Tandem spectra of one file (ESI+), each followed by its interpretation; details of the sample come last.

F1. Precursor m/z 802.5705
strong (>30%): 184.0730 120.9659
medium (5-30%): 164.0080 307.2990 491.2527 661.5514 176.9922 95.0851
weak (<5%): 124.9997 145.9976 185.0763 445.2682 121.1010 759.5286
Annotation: Ion formula probably C45H82NNaO7P+. Likely class: Glycerophospholipids. Estimated probability 0.88. Elutes at 3624 s.
Peaks: m/z 95.0851 C7H11+ | m/z 145.9976 C2H6NNaO3P+ | m/z 164.0080 C2H8NNaO4P+ | m/z 176.9922 C3H7NaO5P+ | m/z 307.2990 C21H39O+ | m/z 445.2682 C21H43NaO6P+ | m/z 491.2527 C25H41NaO6P+ | m/z 661.5514 C43H74NaO3+

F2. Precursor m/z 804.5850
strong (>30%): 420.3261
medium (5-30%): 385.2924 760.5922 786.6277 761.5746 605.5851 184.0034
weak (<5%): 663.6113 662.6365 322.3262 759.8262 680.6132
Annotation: Ion formula C47H83NO7P+; adduct and structure open. Likely class: Glycerophospholipids. This scan alone may not settle the call. Estimated probability 0.98. Elutes at 3628 s.
Peaks: m/z 420.3261 C29H42NO+ | m/z 605.5851 C40H77O3+

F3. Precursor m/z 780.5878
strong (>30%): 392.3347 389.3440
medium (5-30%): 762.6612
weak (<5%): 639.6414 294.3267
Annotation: Ion formula probably C45H83NO7P+. Elutes at 3633 s.

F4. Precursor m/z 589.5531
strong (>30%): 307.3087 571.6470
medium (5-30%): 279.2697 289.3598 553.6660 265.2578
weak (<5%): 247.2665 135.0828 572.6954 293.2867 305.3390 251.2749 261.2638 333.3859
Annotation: Ion formula C39H73O3+; adduct and structure open. This scan alone may not settle the call. Much of the strong signal is not assigned to this ion. Elutes at 3639 s.

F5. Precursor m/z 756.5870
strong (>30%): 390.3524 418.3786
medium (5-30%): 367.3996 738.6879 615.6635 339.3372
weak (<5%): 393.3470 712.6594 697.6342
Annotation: Ion formula probably C43H83NO7P+. This scan alone may not settle the call. Elutes at 3642 s.

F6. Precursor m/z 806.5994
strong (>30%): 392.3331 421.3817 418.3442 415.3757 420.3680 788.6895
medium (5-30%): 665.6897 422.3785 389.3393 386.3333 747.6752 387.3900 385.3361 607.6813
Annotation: Ion formula probably C47H85NO7P+. This scan alone may not settle the call. Elutes at 3643 s.

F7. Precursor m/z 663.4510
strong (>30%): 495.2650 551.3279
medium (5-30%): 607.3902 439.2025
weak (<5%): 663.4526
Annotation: Likely Tris(2,4-di-tert-butylphenyl)phosphate, CC(C)(C)c1ccc(OP(=O)(Oc2ccc(C(C)(C)C)cc2C(C)(C)C)Oc2ccc(C(C)(C)C)cc2C(C)(C)C)c(C(C)(C)C)c1 or a close isomer (C42H63O4P, [M+H]+). Likely class: Organic phosphoric acids and derivatives. Estimated probability 0.75. Elutes at 3645 s.
Peaks: m/z 439.2025 C26H32O4P+ | m/z 495.2650 C30H40O4P+ | m/z 551.3279 C34H48O4P+ | m/z 607.3902 C38H56O4P+ (loss of C4H8) | m/z 663.4526 C42H64O4P+ (precursor)
Chance of each structure for C42H63O4P [M+H]+: Tris(2,4-di-tert-butylphenyl)phosphate, CC(C)(C)c1ccc(OP(=O)(Oc2ccc(C(C)(C)C)cc2C(C)(C)C)Oc2ccc(C(C)(C)C)cc2C(C)(C)C)c(C(C)(C)C)c1 40% | tris(3,5-ditert-butylphenyl) phosphate, CC(C)(C)c1cc(OP(=O)(Oc2cc(C(C)(C)C)cc(C(C)(C)C)c2)Oc2cc(C(C)(C)C)cc(C(C)(C)C)c2)cc(C(C)(C)C)c1 4% | none of these 56%

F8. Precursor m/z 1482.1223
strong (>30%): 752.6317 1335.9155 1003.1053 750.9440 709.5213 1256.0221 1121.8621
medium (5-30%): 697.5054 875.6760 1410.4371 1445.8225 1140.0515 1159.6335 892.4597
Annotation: Ion formula probably C82H160N2NaO14P2+. Another ion of the same compound would help confirm this. Elutes at 3649 s.

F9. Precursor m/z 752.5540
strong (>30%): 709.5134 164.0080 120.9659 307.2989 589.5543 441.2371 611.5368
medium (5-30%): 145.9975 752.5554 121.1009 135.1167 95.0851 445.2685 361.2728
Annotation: Losses from the precursor: C2H8NO4P to 611.5368. Small ions: 135.1167 C10H15+, 121.1009 C9H13+, 95.0851 C7H11+. Formula: undetermined. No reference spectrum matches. Elutes at 3650 s.

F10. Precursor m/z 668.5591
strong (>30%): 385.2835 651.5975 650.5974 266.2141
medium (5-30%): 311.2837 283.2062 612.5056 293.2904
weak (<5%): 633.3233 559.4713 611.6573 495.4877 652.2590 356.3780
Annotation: Ion formula probably C43H74NO4+. This scan alone may not settle the call. Elutes at 3654 s.

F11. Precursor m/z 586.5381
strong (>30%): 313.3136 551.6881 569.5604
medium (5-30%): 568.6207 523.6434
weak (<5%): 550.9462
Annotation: Ion formula C35H72NO5+; adduct and structure open. This scan alone may not settle the call. Much of the strong signal is not assigned to this ion. Elutes at 3659 s.

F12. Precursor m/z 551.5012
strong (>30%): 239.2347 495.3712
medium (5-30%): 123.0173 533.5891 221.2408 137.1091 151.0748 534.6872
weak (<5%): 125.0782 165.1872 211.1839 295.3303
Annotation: Ion formula probably C35H67O4+. This scan alone may not settle the call. Elutes at 3660 s.

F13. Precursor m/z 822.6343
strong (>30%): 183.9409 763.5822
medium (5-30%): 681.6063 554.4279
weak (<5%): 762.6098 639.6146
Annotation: Ion formula probably C48H89NO7P+. This scan alone may not settle the call. Much of the strong signal is not assigned to this ion. Elutes at 3661 s.

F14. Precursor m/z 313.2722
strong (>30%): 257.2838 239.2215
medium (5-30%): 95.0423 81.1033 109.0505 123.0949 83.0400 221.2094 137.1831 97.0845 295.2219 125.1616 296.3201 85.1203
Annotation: Ion formula probably C19H37O3+. Elutes at 3662 s.

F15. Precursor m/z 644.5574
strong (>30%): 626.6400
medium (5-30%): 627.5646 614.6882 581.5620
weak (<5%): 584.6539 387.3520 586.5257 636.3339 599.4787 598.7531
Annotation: Reads as inorganic or metal-containing ion. Estimated probability 0.65. Elutes at 3668 s.

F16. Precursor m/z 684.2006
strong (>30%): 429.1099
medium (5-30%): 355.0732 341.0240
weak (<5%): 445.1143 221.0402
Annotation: Reads as siloxane background ion. This scan alone may not settle the call. Estimated probability 0.93. Elutes at 3670 s.

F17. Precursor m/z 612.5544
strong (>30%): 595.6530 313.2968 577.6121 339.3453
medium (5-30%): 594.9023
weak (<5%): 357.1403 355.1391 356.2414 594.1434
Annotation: Ion formula probably C37H74NO5+. Much of the strong signal is not assigned to this ion. Elutes at 3670 s.

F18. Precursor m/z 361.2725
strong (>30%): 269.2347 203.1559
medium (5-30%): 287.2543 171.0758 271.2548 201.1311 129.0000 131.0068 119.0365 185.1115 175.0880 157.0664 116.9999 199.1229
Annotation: Ion formula probably C23H37O3+. Much of the strong signal is not assigned to this ion. Elutes at 3671 s.

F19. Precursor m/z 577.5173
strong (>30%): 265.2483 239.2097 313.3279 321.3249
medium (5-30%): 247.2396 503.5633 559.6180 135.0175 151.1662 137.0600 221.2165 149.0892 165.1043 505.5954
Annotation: Ion formula probably C37H69O4+. This scan alone may not settle the call. Elutes at 3671 s.

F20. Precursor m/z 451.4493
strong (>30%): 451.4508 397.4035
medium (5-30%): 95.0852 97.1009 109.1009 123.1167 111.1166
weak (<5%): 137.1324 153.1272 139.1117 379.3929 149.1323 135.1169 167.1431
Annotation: Ion formula probably C30H59O2+. Another ion of the same compound would help confirm this. Estimated probability 0.65. Elutes at 3671 s.
Peaks: m/z 95.0852 C7H11+ | m/z 97.1009 C7H13+ | m/z 109.1009 C8H13+ | m/z 111.1166 C8H15+ | m/z 123.1167 C9H15+ | m/z 135.1169 C10H15+ | m/z 137.1324 C10H17+ | m/z 139.1117 C9H15O+ | m/z 149.1323 C11H17+ | m/z 153.1272 C10H17O+ | m/z 167.1431 C11H19O+ | m/z 379.3929 C26H51O+ (loss of C4H8O) | m/z 397.4035 C26H53O2+ (loss of C4H6) | m/z 451.4508 C30H59O2+ (precursor)

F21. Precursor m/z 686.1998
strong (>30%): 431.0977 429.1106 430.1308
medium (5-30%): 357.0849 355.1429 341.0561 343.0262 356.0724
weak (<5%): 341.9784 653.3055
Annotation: Reads as siloxane background ion. This scan alone may not settle the call. Estimated probability 0.93. Elutes at 3673 s.

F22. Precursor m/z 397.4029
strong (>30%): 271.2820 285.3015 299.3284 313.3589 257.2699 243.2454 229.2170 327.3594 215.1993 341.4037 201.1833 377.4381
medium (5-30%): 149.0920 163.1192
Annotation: Ion formula probably C26H53O2+. Much of the strong signal is not assigned to this ion. Elutes at 3674 s.

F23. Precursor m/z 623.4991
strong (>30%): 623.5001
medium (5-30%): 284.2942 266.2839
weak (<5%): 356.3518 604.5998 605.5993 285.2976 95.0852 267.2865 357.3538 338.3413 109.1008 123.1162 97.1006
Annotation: Small ions: 123.1162 C9H15+, 109.1008 C8H13+, 97.1006 C7H13+, 95.0852 C7H11+. Ranked ion formulas (unconfirmed): C36H67N2O6+, score 0.14. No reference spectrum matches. Elutes at 3675 s.

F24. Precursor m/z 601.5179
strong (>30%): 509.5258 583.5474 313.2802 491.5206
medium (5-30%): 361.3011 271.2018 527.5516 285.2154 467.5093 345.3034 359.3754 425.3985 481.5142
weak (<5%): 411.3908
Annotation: Ion formula probably C39H69O4+. Elutes at 3677 s.

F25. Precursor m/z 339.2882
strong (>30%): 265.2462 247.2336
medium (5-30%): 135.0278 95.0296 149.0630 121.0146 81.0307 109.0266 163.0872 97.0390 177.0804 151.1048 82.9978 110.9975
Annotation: Ion formula probably C21H39O3+. This scan alone may not settle the call. Elutes at 3678 s.

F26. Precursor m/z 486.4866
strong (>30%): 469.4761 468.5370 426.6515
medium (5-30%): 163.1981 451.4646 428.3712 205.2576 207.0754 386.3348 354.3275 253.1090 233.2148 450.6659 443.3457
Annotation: Ion formula probably C30H64NO3+. This scan alone may not settle the call. Elutes at 3678 s.

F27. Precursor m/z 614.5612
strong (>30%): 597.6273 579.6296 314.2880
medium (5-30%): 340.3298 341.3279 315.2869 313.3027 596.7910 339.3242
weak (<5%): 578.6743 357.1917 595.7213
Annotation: Ion formula probably C37H74NO5+. What was isolated is the M+2 isotope of that ion. Elutes at 3681 s.

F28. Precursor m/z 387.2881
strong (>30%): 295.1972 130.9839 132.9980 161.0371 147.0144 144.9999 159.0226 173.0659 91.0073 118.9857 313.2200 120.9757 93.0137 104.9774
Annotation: Ion formula C25H39O3+; adduct and structure open. This scan alone may not settle the call. Much of the strong signal is not assigned to this ion. Elutes at 3685 s.

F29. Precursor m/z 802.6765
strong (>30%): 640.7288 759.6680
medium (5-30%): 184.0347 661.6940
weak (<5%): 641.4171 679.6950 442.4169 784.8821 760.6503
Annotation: Ion formula C46H92NO9+; adduct and structure open. This scan alone may not settle the call. Much of the strong signal is not assigned to this ion. Elutes at 3686 s.

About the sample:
Sample origin: Homo sapiens
Acquired on: LTQ Orbitrap Velos
Study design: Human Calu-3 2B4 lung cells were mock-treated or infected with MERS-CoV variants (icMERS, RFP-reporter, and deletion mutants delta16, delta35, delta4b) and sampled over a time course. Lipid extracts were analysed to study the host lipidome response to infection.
Material: Calu-3 2B4 cells
Time: 24 hours
Treatment: MERS-CoV delta4b mutant infection
Method: lipidomics, positive mode
Title: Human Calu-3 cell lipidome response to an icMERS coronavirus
